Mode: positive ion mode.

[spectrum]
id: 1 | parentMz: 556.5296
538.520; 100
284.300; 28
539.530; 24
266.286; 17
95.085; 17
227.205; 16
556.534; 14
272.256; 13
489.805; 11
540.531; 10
Probably Cer 34:0;O3, C34H69NO4, as [M+H]+. tR 585 s.

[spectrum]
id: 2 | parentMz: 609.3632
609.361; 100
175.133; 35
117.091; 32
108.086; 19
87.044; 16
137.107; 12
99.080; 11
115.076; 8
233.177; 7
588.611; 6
Small ions: 137.107 C8H13N2+, 117.091 C6H13O2+, 99.080 C6H11O+, 87.044 C4H7O2+. tR 574 s.

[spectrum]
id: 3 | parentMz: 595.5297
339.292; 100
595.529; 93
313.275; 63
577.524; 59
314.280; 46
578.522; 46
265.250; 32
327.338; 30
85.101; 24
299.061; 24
Small ions: 85.101 C6H13+. tR 588 s.

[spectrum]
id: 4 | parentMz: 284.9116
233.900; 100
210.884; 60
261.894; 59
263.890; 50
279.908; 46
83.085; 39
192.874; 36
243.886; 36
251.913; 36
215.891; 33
Likely inorganic or metal-containing ion. tR 578 s.

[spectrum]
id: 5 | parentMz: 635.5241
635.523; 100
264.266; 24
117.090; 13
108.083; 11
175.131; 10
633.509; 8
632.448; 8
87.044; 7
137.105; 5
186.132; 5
Small ions: 117.090 C6H13O2+, 87.044 C4H7O2+. tR 586 s.

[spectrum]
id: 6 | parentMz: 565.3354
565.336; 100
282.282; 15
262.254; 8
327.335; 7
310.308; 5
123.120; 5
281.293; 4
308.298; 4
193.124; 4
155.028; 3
No annotation. tR 582 s.

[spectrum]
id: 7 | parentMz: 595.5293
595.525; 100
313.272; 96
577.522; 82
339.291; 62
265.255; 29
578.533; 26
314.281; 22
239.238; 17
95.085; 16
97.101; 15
Ion C37H71O5+, likely [M+H]+ of C37H70O5; structure open. tR 587 s.

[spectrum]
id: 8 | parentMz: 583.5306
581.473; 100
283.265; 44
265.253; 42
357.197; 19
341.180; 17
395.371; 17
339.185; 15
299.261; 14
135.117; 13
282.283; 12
Composition C36H71O5+; not identified further. A better scan would help confirm this. tR 573 s.

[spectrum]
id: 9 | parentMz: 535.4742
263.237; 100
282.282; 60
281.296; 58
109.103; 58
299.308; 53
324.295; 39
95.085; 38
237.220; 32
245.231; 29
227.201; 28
Ion formula probably C34H63O4+. A better scan would help confirm this. Some main peaks are unassigned, so the spectrum may be mixed. tR 582 s.

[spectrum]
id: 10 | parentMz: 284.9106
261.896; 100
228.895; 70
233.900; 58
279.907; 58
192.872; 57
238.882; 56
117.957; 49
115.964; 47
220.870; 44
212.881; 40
Likely inorganic or metal-containing ion. tR 580 s.

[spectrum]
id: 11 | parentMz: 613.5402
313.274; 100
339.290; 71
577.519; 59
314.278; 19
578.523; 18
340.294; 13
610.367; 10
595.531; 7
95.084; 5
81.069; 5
[M+H]+ of C37H72O6; a weak lead is CCCCCCCCCCCCCCCC(=O)OC(CCCCCCCCCCC)CCCCCC(=O)OCC(O)CO or something close to it. tR 587 s.
Assigned peaks: 81.069: C6H9+; 313.274: C19H37O3+; 339.290: C21H39O3+; 577.519: C37H69O4+ (loss of 2 H2O)

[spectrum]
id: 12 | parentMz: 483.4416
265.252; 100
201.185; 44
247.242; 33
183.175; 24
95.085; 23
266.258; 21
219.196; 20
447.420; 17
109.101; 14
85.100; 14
[M+H]+ of C30H58O4; a weak lead is 12-dodecanoyloxyoctadecanoic acid, CCCCCCCCCCCC(=O)OC(CCCCCC)CCCCCCCCCCC(=O)O or something close to it. tR 575 s.
Chance of each structure for C30H58O4 [M+H]+: FAHFA 30:0, CCCCCCCCCCCC(=O)OC(CCCCCCCCC)CCCCCCCC(=O)O, p=0.10; 12-dodecanoyloxyoctadecanoic acid, CCCCCCCCCCCC(=O)OC(CCCCCC)CCCCCCCCCCC(=O)O, p=0.10; 10-dodecanoyloxyoctadecanoic acid, CCCCCCCCCCCC(=O)OC(CCCCCCCC)CCCCCCCCC(=O)O, p=0.04; other, p=0.76
Assigned peaks: 85.100: C6H13+; 95.085: C7H11+; 109.101: C8H13+; 183.175: C12H23O+; 201.185: C12H25O2+; 247.242: C18H31+; 265.252: C18H33O+

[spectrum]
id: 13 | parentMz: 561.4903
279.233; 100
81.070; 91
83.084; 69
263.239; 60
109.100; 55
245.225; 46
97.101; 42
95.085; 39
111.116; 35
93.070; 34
Composition C36H65O4+; not identified further. A better scan would help confirm this. tR 590 s.

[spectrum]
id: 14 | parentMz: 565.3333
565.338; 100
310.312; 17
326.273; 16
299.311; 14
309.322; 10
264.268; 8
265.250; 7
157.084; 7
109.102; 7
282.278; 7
No annotation. tR 585 s.

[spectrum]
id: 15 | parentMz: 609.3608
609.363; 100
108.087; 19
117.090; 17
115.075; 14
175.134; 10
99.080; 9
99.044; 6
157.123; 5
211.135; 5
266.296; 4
Small ions: 117.090 C6H13O2+, 115.075 C6H11O2+. tR 580 s.

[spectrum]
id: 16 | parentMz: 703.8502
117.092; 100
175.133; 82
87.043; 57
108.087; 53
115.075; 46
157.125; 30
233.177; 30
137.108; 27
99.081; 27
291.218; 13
Small ions: 115.075 C6H11O2+, 87.043 C4H7O2+. tR 583 s.

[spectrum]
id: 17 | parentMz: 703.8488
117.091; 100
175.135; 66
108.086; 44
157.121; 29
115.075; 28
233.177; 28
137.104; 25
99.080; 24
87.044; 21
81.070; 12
Small ions: 117.091 C6H13O2+, 115.075 C6H11O2+, 99.080 C6H11O+, 87.044 C4H7O2+, 81.070 C6H9+. tR 580 s.

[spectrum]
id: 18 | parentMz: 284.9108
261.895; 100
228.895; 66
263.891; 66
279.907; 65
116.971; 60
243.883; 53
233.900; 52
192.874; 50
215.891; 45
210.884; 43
Likely inorganic or metal-containing ion. tR 579 s.

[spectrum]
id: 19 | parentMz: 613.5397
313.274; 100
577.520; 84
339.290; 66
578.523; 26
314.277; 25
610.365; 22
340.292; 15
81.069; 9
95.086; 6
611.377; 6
[M+H]+ of C37H72O6; a weak lead is CCCCCCCCCCCCCCCC(=O)OC(CCCCCCCCCCC)CCCCCC(=O)OCC(O)CO or something close to it. tR 585 s.
Assigned peaks: 81.069: C6H9+; 95.086: C7H11+; 313.274: C19H37O3+; 577.520: C37H69O4+ (loss of 2 H2O)

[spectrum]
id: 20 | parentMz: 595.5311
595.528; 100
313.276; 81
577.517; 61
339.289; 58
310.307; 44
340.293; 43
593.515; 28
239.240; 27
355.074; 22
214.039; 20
Ion formula probably C37H71O5+. tR 589 s.

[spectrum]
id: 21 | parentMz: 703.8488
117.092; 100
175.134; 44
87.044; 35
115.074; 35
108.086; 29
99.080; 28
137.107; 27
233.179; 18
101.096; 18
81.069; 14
Small ions: 137.107 C8H13N2+, 99.080 C6H11O+, 87.044 C4H7O2+, 81.069 C6H9+. tR 579 s.

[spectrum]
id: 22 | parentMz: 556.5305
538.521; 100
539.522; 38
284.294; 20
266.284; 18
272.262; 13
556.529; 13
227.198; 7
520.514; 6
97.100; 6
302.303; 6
Composition C34H70NO4+; not identified further. A better scan would help confirm this. tR 584 s.

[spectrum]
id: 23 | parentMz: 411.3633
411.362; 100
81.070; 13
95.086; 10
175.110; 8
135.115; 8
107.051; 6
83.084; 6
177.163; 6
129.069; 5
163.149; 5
Ion formula probably C29H47O+. A better scan would help confirm this. tR 577 s.

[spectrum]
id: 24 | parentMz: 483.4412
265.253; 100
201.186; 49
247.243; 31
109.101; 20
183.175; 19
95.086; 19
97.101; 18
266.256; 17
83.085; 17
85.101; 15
Composition C30H59O4+; not identified further. tR 574 s.

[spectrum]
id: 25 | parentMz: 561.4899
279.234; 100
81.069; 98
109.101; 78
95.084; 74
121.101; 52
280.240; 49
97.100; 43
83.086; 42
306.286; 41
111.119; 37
Composition C36H65O4+; not identified further. A better scan would help confirm this. tR 589 s.

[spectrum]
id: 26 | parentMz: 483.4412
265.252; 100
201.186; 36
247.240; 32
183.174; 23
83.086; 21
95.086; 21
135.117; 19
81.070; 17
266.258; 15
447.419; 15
[M+H]+ of C30H58O4; a weak lead is 12-dodecanoyloxyoctadecanoic acid, CCCCCCCCCCCC(=O)OC(CCCCCC)CCCCCCCCCCC(=O)O or something close to it. Class: Fatty Acyls. tR 573 s.
Chance of each structure for C30H58O4 [M+H]+: FAHFA 30:0, CCCCCCCCCCCC(=O)OC(CCCCCCCCC)CCCCCCCC(=O)O, p=0.10; 12-dodecanoyloxyoctadecanoic acid, CCCCCCCCCCCC(=O)OC(CCCCCC)CCCCCCCCCCC(=O)O, p=0.10; 10-dodecanoyloxyoctadecanoic acid, CCCCCCCCCCCC(=O)OC(CCCCCCCC)CCCCCCCCC(=O)O, p=0.04; other, p=0.76
Assigned peaks: 81.070: C6H9+; 83.086: C6H11+; 95.086: C7H11+; 135.117: C10H15+; 183.174: C12H23O+; 265.252: C18H33O+; 447.419: C30H55O2+ (loss of 2 H2O)

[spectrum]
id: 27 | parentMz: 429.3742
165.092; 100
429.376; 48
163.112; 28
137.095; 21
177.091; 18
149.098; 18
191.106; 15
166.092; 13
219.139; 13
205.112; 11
Composition C29H49O2+; not identified further. A better scan would help confirm this. tR 576 s.

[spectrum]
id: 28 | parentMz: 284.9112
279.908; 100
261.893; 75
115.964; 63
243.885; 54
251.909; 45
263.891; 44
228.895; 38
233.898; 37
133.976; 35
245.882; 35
Likely inorganic or metal-containing ion. tR 581 s.

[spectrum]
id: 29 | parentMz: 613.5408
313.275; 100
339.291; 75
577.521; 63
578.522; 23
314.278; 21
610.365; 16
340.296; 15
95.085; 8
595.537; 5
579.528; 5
Composition C37H73O6+; not identified further. Another ion of the same compound would help confirm this. tR 586 s.

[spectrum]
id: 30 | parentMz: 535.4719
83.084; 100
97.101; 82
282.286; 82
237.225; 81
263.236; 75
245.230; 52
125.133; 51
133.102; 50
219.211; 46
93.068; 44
Ion formula probably C34H63O4+. Some main peaks are unassigned, so the spectrum may be mixed. tR 581 s.

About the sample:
Species: Homo sapiens
Mass spectrometer: maXis
Extract: 90% EtOH
Treatment: antibiotic use within <1 month
Material: stool
Clinical group: born by C-section
Study: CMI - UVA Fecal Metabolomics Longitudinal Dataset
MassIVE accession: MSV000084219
